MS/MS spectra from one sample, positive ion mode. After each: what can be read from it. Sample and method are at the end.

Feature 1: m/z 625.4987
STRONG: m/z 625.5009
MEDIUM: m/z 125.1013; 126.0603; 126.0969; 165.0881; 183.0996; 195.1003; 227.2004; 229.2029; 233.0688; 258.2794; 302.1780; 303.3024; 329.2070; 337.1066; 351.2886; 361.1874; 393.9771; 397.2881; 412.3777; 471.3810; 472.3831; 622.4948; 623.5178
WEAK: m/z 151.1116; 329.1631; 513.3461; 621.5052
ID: Low-mass fragments fit 151.1116 C10H15O+. No formula scored well. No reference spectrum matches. Elutes at 11.9 min.

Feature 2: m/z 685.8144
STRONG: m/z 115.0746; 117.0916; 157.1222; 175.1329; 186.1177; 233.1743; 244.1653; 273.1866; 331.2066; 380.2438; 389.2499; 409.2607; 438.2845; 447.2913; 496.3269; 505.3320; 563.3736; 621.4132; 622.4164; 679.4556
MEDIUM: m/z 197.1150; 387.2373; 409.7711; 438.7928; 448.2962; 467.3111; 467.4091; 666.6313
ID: Low-mass fragments fit 157.1222 C9H17O2+. No formula scored well. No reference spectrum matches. Elutes at 12.8 min.

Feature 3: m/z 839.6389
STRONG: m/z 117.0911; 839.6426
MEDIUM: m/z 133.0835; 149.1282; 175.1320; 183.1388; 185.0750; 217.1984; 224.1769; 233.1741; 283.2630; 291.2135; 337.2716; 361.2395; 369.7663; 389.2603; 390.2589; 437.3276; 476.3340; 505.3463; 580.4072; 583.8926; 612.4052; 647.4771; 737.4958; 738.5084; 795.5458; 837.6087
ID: Low-mass fragments fit 149.1282 C6H17N2O2+, 117.0911 C6H13O2+. No formula scored well. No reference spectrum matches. Elutes at 12.8 min.

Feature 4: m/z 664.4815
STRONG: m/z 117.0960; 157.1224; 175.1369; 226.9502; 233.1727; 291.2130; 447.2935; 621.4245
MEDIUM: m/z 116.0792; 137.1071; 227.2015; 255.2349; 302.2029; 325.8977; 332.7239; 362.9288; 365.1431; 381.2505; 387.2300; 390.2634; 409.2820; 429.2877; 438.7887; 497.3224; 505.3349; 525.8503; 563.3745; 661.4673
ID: Low-mass fragments fit 157.1224 C9H17O2+, 137.1071 C8H13N2+. No formula scored well. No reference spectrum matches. Elutes at 12.0 min.

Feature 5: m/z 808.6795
STRONG: m/z 283.2634 [C18H35O2+]
MEDIUM: m/z 79.0564; 158.9632; 175.1460; 203.1166; 226.9469; 238.0112; 241.2122; 249.1547; 284.2646; 285.1814; 371.2281 [C16H35O9+]; 414.2001; 446.2716; 583.8824; 586.5077; 765.5053; 803.5716; 806.6002; 806.6671; 808.6722
WEAK: m/z 153.0931; 217.1642; 263.1773 [C20H23+]; 273.1855 [C18H25O2+]; 280.2591; 347.2139; 690.5647
ID: Tentatively CCCCCCCCCCCCCCCC(=O)OCCOCCOCCOCCOCCOCCOCCOCCOCCCCCCCCCCCCC or a related isomer (C45H90O10, [M+NH4]+). This scan alone may not settle the call. (p = 0.67). Elutes at 13.0 min.
Structure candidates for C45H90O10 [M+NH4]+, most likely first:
  CCCCCCCCCCCCCCCC(=O)OCCOCCOCCOCCOCCOCCOCCOCCOCCCCCCCCCCCCC (67%)
  other (33%)

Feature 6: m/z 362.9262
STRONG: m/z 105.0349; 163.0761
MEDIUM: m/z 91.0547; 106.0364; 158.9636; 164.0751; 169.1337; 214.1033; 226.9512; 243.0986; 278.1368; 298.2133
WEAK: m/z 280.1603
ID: Low-mass fragments fit 91.0547 C7H7+. No formula scored well. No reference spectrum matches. Elutes at 12.4 min.

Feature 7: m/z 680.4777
STRONG: m/z 365.1340; 495.2642 [C30H40O4P+]; 496.2676; 551.3262 [C34H48O4P+]; 552.3289; 607.3885 [C38H56O4P+]; 663.4525 [C42H64O4P+]
MEDIUM: m/z 337.1039; 366.1394; 439.1997 [C26H32O4P+]; 497.2730; 553.3342; 608.3918; 609.3973; 664.4536
WEAK: m/z 440.2034; 665.4591
ID: Likely Tris(2,4-di-tert-butylphenyl)phosphate, CC(C)(C)c1ccc(OP(=O)(Oc2ccc(C(C)(C)C)cc2C(C)(C)C)Oc2ccc(C(C)(C)C)cc2C(C)(C)C)c(C(C)(C)C)c1 (C42H63O4P, [M+NH4]+). Class: Organic phosphoric acids and derivatives. (p = 0.79). Elutes at 12.6 min.
Structure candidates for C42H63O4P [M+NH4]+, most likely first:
  Tris(2,4-di-tert-butylphenyl)phosphate, CC(C)(C)c1ccc(OP(=O)(Oc2ccc(C(C)(C)C)cc2C(C)(C)C)Oc2ccc(C(C)(C)C)cc2C(C)(C)C)c(C(C)(C)C)c1 (79%)
  other (21%)

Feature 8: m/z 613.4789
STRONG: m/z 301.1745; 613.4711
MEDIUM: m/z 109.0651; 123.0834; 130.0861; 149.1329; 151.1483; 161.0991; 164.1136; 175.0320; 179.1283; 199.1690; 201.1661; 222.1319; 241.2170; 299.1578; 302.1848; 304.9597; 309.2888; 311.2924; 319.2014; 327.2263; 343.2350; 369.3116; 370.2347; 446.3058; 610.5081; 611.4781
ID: Low-mass fragments fit 151.1483 C11H19+, 149.1329 C11H17+, 130.0861 C6H12NO2+, 109.0651 C7H9O+. No formula scored well. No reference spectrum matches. Elutes at 12.0 min.

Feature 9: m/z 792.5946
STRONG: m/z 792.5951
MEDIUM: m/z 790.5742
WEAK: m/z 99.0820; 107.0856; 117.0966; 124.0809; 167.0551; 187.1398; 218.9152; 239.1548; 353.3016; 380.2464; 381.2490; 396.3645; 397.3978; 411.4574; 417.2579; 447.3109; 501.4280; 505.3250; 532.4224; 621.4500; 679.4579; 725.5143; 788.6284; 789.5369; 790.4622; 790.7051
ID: The ion is C44H83NNaO9+. Another ion of the same compound would help confirm this. Elutes at 11.9 min.

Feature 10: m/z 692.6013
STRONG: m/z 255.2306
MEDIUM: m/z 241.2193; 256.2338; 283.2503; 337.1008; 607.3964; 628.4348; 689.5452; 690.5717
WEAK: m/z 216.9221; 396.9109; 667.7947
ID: Formula candidates: C39H82NO8+ 0.11. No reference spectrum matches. Elutes at 12.6 min.

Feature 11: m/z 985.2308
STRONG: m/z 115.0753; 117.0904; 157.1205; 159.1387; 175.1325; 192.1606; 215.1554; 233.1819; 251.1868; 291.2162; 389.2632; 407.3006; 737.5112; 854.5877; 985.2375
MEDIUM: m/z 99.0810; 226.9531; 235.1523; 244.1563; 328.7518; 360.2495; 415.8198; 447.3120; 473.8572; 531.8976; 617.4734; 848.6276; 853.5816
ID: Low-mass fragments fit 115.0753 C6H11O2+. No formula scored well. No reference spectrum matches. Elutes at 12.1 min.

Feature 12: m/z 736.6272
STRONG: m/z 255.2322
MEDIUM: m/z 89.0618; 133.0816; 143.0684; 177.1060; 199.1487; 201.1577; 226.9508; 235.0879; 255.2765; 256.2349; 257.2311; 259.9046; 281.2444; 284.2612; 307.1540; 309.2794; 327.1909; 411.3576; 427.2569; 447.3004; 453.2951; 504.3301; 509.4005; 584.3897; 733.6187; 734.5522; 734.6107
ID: No formula scored well. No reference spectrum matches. Elutes at 12.0 min.

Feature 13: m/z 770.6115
STRONG: m/z 262.2511 [C18H32N+]
MEDIUM: m/z 127.0782; 162.1280 [C11H16N+]; 164.1149; 184.8874; 233.2283; 250.2508; 263.2557; 280.2623 [C18H34NO+]; 301.1838; 312.2629; 328.3221; 347.2612; 365.1358; 366.2088; 367.2758; 560.5435; 572.5350; 573.5452 [C35H73O5+]; 574.5733; 590.5521 [C38H72NO3+]; 591.5500 [C42H71O+]; 704.6247; 705.6276; 752.6035 [C44H82NO8+]; 767.5533; 767.5930; 768.6229
ID: Likely formula C44H83NO9 ([M+H]+, ion C44H84NO9+). (p = 0.90). Elutes at 11.9 min.

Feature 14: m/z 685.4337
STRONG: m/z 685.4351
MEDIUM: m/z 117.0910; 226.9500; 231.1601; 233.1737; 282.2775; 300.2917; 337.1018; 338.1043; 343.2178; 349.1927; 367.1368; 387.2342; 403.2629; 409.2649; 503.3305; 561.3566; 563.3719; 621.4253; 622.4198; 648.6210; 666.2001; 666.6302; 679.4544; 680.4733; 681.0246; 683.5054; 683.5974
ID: The ion is C42H63NaO4P+. Another ion of the same compound would help confirm this. Elutes at 12.5 min.

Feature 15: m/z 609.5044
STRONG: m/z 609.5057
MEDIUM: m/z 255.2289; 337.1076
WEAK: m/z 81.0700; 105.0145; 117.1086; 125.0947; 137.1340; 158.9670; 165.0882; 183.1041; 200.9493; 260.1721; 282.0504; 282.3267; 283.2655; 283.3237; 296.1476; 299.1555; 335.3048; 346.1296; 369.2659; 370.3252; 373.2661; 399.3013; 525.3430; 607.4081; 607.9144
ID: Low-mass fragments fit 81.0700 C6H9+. No formula scored well. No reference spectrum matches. Elutes at 12.5 min.

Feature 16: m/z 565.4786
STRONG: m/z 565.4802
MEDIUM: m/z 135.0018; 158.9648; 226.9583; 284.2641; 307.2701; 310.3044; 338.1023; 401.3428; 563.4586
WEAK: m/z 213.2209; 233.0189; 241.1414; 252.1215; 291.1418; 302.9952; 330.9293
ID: Best ion formula, uncertain: C33H66NaO5+. Another ion of the same compound would help confirm this. Elutes at 12.7 min.

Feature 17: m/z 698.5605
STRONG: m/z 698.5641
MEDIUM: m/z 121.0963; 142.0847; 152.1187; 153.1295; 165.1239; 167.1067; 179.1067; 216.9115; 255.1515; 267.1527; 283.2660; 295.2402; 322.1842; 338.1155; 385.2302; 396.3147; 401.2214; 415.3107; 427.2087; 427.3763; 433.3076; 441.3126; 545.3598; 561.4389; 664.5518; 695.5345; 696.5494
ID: Low-mass fragments fit 167.1067 C10H15O2+, 121.0963 C4H13N2O2+. No formula scored well. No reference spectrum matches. Elutes at 12.3 min.

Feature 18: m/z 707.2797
STRONG: m/z 365.1342 [C20H22NaO5+]
MEDIUM: m/z 283.2597; 366.1386; 551.3357; 663.4328; 664.4532; 687.1294
WEAK: m/z 270.2515; 337.0977; 552.3326; 607.3883
ID: Best ion formula, uncertain: C40H44NaO10+. (p = 0.57). Elutes at 12.8 min.

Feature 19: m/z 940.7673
STRONG: m/z 283.2632 [C18H35O2+]; 940.7673 [C55H107NO8P+ precursor]
MEDIUM: m/z 95.0530; 119.0589; 159.1173 [C12H15+]; 201.1202; 223.1630; 226.9509; 278.2134; 281.1254; 284.2741; 327.1962 [C21H27O3+]; 385.2881 [C29H37+]; 413.3803; 416.3461; 418.3510 [C23H48NO5+]; 419.2123; 445.2649; 492.8282; 601.4003; 627.3786; 641.5038; 796.5434; 816.6154; 936.7892; 937.7091; 938.7186; 938.7773
ID: Tentatively the lipid PA 52:3 (C55H103O8P, [M+NH4]+). This scan alone may not settle the call. (p = 0.69). Elutes at 12.7 min.

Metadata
Source: Homo sapiens
MS platform: maXis
Study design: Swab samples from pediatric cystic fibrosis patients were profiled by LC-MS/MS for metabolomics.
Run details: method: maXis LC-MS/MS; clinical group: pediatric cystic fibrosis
Study: Pediatric CF samples
